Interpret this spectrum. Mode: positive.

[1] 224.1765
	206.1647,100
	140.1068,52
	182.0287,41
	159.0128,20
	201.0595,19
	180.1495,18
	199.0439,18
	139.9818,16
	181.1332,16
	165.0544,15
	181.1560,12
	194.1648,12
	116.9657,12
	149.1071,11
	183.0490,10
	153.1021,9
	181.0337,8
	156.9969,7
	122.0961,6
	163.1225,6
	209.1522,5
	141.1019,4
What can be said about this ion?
Precursor loses H2O to 206.1647, CH2O to 194.1648. RT 294 s.

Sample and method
Organism or sample type: Actinomycetes
Extract: dichloromethane/methanol
Study: T ISH SEVEN STRAIN MODELLING
Accession: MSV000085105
